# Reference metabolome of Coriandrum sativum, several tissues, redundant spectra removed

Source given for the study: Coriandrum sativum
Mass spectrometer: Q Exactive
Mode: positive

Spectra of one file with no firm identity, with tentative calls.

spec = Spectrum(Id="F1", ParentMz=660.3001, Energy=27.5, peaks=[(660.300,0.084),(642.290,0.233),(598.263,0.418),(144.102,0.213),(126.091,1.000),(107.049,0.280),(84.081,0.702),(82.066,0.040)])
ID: Precursor loses H2O to 642.290. Tentative formulas, best first: C34H46NO12+ 0.84. If C34H46NO12+: assigned ions: 642.290 C34H44NO11+, 598.263 C32H40NO10+, 144.102 C7H14NO2+, 126.091 C7H12NO+, 107.049 C7H7O+, 84.081 C5H10N+, 82.066 C5H8N+. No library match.

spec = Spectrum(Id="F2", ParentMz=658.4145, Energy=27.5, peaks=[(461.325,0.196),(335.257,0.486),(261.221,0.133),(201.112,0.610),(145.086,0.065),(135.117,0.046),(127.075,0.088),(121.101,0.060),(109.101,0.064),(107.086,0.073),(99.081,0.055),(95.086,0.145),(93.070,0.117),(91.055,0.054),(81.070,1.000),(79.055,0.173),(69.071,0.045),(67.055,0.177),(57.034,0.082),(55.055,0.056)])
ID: Ion C34H60NO11+, likely [M+NH4]+ of C34H56O11; structure open. Confidence 0.87.
Annotated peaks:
  m/z 55.055 C4H7+
  m/z 57.034 C3H5O+
  m/z 67.055 C5H7+
  m/z 69.071 C5H9+
  m/z 79.055 C6H7+
  m/z 81.070 C6H9+
  m/z 91.055 C7H7+
  m/z 93.070 C7H9+
  m/z 95.086 C7H11+
  m/z 99.081 C6H11O+
  m/z 107.086 C8H11+
  m/z 109.101 C8H13+
  m/z 121.101 C9H13+
  m/z 127.075 C7H11O2+
  m/z 135.117 C10H15+
  m/z 145.086 C7H13O3+
  m/z 201.112 C10H17O4+
  m/z 261.221 C18H29O+
  m/z 335.257 C21H35O3+
  m/z 461.325 C28H45O5+ loss of C6H15NO6

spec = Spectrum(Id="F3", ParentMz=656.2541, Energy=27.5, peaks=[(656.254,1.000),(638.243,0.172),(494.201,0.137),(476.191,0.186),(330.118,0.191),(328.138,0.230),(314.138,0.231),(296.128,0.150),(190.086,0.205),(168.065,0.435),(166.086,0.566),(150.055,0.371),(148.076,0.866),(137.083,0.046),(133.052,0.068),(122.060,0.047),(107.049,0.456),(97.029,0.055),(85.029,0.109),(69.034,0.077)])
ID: Ion formula probably C30H42NO15+. Confidence 0.63.
Annotated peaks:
  m/z 69.034 C4H5O+
  m/z 85.029 C4H5O2+
  m/z 97.029 C5H5O2+
  m/z 107.049 C7H7O+
  m/z 122.060 C7H8NO+
  m/z 148.076 C9H10NO+
  m/z 150.055 C8H8NO2+
  m/z 166.086 C9H12NO2+
  m/z 168.065 C8H10NO3+
  m/z 190.086 C11H12NO2+
  m/z 296.128 C18H18NO3+
  m/z 314.138 C18H20NO4+
  m/z 328.138 C15H22NO7+
  m/z 330.118 C14H20NO8+
  m/z 476.191 C24H30NO9+ loss of C6H12O6
  m/z 494.201 C24H32NO10+ loss of C6H10O5
  m/z 638.243 C30H40NO14+ loss of H2O
  m/z 656.254 precursor
